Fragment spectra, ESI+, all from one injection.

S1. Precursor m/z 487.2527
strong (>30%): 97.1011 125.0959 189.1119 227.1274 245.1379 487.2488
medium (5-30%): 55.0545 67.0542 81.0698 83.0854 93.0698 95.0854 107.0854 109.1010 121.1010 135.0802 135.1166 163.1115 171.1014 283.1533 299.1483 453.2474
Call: Main product ions: 245.1379 C12H21O5+, 227.1274 C12H19O4+, 189.1119 C9H17O4+, 125.0959 C8H13O+. Best ion formula, uncertain: C24H39O10+. tR 312 s.

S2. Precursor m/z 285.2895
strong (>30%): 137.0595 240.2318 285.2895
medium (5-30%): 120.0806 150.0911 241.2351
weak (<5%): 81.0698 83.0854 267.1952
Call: Precursor loses C2H7N to 240.2318. [M+H]+ of C17H36N2O; probably N-[3-(Dimethylamino)propyl]dodecanamide, CCCCCCCCCCCC(=O)NCCCN(C)C or a near isomer. tR 312 s.
Ranked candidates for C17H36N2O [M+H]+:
- N-[3-(Dimethylamino)propyl]dodecanamide, CCCCCCCCCCCC(=O)NCCCN(C)C (75%)
- something else (25%)

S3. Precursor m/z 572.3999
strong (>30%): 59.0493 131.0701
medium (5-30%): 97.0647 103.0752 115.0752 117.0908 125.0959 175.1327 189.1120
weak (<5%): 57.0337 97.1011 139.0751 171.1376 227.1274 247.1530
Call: Ion C27H58NO11+, likely [M+NH4]+ of C27H54O11; structure open. A better scan would help confirm this. tR 313 s.
Ranked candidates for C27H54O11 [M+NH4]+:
- CC(O)COC(C)COC(C)COC(C)COC(C)COC(C)COC(C)COC(C)COC(C)C(=O)O (in silico) (8%)
- CC(O)COC(C)COC(C)COC(C)C(=O)OC(C)COC(C)COC(C)COC(C)COC(C)CO (6%)
- CC(O)COC(C)COC(C)COC(C)COC(C)COC(C)COC(C)COC(C)COCCC(=O)O (6%)
- something else (80%)

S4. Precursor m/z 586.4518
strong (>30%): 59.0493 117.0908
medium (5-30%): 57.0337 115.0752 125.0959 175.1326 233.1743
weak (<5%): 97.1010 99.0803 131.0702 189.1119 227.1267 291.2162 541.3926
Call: Peaks explained: 175.1326 C9H19O3+, 117.0908 C6H13O2+, 59.0493 C3H7O+. Ion C29H64NO10+, likely [M+NH4]+ of C29H60O10; structure open. tR 313 s.
Ranked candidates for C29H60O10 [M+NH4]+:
- CCOC(C)COC(C)COC(C)COC(C)COC(C)COC(C)COC(C)COC(C)COC(C)CO (45%)
- CCOCC(C)OCC(C)OCC(C)OCC(C)OCC(C)OCC(C)OCC(C)OCC(C)OCC(C)O (24%)
- something else (31%)

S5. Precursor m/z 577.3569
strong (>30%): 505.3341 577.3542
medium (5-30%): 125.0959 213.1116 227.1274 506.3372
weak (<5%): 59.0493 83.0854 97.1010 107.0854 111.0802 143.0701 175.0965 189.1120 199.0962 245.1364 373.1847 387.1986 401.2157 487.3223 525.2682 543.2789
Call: Best ion formula, uncertain: C27H54NaO11+. A better scan would help confirm this. tR 314 s.
Ranked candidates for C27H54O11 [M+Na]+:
- CC(O)COC(C)COC(C)COC(C)COC(C)COC(C)COC(C)COC(C)COCCC(=O)O (16%)
- CC(CO)OCC(C)OCC(C)OCC(C)OCC(C)OCC(C)OCC(C)OCC(C)OCCC(=O)O (in silico) (3%)
- something else (81%)

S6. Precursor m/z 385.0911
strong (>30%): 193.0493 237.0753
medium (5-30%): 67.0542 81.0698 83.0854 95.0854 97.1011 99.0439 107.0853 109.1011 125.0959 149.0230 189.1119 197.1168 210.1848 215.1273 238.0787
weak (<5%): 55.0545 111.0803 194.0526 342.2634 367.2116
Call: Assigned ions: 237.0753 C12H13O5+, 193.0493 C10H9O4+, 149.0230 C8H5O3+, 67.0542 C5H7+. Best ion formula, uncertain: C20H17O8+. tR 314 s.

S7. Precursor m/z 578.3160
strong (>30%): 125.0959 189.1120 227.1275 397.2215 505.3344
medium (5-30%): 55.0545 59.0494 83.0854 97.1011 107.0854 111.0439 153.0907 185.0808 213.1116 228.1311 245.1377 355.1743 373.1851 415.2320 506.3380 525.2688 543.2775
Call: Main product ions: 397.2215 C21H33O7+, 227.1275 C12H19O4+, 189.1120 C9H17O4+, 125.0959 C8H13O+. Best ion formula, uncertain: C27H48NO12+. tR 315 s.

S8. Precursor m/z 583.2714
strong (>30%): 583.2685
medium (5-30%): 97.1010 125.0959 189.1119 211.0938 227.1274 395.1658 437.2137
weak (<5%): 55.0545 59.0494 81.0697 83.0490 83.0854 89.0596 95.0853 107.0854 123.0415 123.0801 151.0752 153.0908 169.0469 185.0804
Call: Precursor loses C6H10O4 to 437.2137. Best ion formula, uncertain: C27H44NaO12+. tR 316 s.

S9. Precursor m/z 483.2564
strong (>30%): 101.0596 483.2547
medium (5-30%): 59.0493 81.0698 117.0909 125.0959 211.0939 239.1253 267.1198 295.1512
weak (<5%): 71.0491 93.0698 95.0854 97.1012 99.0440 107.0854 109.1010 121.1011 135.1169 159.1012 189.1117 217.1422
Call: Fragment formulas: 295.1512 C14H24NaO5+, 211.0939 C9H16NaO4+, 101.0596 C5H9O2+, 59.0493 C3H7O+. Ion C23H40NaO9+, likely [M+Na]+ of C23H40O9; structure open. tR 316 s.

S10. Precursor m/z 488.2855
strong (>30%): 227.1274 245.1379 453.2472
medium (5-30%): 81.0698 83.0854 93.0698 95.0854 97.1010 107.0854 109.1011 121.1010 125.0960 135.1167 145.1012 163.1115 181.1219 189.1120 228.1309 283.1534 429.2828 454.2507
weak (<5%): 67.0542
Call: Best ion formula, uncertain: C24H42NO9+. This ion alone may not settle the call. tR 316 s.

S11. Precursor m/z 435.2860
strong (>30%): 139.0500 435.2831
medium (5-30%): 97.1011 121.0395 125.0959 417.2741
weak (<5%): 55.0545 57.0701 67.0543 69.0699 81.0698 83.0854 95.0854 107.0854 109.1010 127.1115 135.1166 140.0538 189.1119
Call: Peaks explained: 417.2741 C24H37N2O4+, 139.0500 C6H7N2O2+, 125.0959 C8H13O+, 121.0395 C6H5N2O+, 109.1010 C8H13+, 97.1011 C7H13+. Ion C24H39N2O5+, likely [M+H]+ of C24H38N2O5; structure open. tR 317 s.

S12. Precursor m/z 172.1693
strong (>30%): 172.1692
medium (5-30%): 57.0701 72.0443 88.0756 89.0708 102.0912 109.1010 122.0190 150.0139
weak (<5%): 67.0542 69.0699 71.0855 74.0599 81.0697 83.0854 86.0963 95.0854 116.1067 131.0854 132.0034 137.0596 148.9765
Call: Precursor loses C4H8 to 116.1067. The ion is C10H22NO+. tR 317 s.

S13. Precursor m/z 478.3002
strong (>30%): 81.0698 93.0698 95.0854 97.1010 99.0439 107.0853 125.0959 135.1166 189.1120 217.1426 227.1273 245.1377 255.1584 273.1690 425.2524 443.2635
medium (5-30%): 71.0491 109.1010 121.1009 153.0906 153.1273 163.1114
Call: Precursor loses H2O + NH3 to 443.2635. Best ion formula, uncertain: C23H44NO9+. tR 317 s.

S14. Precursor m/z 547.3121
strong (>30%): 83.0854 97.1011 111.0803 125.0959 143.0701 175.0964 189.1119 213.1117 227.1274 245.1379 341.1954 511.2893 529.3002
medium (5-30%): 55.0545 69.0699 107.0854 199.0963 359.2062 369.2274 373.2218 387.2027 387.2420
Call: Precursor loses H2O to 529.3002. Main product ions: 227.1274 C12H19O4+, 189.1119 C9H17O4+. Best ion formula, uncertain: C27H47O11+. tR 318 s.

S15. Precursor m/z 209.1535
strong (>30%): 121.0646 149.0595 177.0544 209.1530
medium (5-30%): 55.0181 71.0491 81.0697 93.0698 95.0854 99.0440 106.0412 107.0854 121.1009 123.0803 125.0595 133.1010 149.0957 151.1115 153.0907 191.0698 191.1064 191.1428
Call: Precursor loses H2O to 191.1428, C4H8 to 153.0907. Fragment formulas: 123.0803 C8H11O+, 121.0646 C8H9O+, 55.0181 C3H3O+. Ion C13H21O2+, likely [M+H]+ of C13H20O2; structure open. tR 318 s.

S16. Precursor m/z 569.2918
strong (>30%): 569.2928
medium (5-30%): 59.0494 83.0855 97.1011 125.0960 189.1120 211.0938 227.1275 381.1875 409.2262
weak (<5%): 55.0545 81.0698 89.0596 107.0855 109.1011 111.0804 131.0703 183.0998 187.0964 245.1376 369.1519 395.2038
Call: Fragments: 381.1875 C18H30NaO7+, 227.1275 C12H19O4+, 125.0960 C8H13O+, 59.0494 C3H7O+. Best ion formula, uncertain: C27H46NaO11+. tR 318 s.

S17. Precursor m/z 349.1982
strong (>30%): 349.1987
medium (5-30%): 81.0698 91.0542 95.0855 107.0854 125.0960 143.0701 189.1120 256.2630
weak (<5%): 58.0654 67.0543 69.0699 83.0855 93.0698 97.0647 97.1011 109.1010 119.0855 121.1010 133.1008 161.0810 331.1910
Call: Ion C18H30NaO5+, likely [M+Na]+ of C18H30O5; structure open. A better scan would help confirm this. tR 319 s.

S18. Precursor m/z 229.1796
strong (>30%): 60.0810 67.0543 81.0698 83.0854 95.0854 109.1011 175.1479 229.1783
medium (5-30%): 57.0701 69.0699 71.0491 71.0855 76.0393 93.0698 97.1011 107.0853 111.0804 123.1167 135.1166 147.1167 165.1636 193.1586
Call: Precursor loses 2 H2O to 193.1586, 3 H2O to 175.1479, CH2O2 + H2O to 165.1636. Ion C13H25O3+, likely [M+H]+ of C13H24O3; structure open. tR 319 s.
Ranked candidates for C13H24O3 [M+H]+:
- 12-keto tridecanoic acid, CC(=O)CCCCCCCCCCC(=O)O (15%)
- something else (85%)

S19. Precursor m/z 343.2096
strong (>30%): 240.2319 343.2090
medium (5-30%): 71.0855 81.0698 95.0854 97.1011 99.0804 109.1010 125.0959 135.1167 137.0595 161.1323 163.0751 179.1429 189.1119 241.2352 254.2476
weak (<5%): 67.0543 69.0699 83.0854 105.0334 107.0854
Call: Fragments with one fitting formula: 125.0959 C8H13O+, 97.1011 C7H13+, 95.0854 C7H11+, 81.0698 C6H9+, 71.0855 C5H11+. No confident formula. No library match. tR 321 s.

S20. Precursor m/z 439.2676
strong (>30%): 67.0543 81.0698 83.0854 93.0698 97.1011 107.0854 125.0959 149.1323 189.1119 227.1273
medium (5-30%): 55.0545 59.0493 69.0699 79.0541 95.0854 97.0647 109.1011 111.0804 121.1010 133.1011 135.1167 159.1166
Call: Formula candidates: C24H39O7+ 0.54. Top candidate: [M+H]+ of C24H38O7. Assuming C24H39O7+: peaks explained: 189.1119 C9H17O4+, 125.0959 C8H13O+, 97.1011 C7H13+. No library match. tR 322 s.

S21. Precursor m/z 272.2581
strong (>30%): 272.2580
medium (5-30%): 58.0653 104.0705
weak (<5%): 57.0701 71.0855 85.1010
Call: Fragment formulas: 104.0705 C4H10NO2+, 85.1010 C6H13+, 71.0855 C5H11+, 58.0653 C3H8N+, 57.0701 C4H9+. [M+H]+ of C16H33NO2; probably 2-(Dodecyldimethylammonio)acetate, CCCCCCCCCCCC[N+](C)(C)CC(=O)[O-] or a near isomer. Likely class: Carboxylic acids and derivatives. tR 322 s.
Ranked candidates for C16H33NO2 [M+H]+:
- 2-(Dodecyldimethylammonio)acetate, CCCCCCCCCCCC[N+](C)(C)CC(=O)[O-] (82%)
- something else (18%)

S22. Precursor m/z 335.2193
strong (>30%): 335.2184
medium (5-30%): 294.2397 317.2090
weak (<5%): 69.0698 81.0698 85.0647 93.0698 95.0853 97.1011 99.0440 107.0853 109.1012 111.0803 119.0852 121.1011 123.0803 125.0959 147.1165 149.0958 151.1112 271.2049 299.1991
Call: Precursor loses H2O to 317.2090, 2 H2O to 299.1991. The ion is C18H32NaO4+. This ion alone may not settle the call. tR 322 s.

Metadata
Source given for the study: built environment
MS platform: Q Exactive
Extract: 50% ethanol
Setting: teaching building
Material: metal surface swab
Surface location: stair_handrail
Method: C18 positive ESI Q Exactive Plus
Study: Environmental metabolome of science and office buildings
Accession: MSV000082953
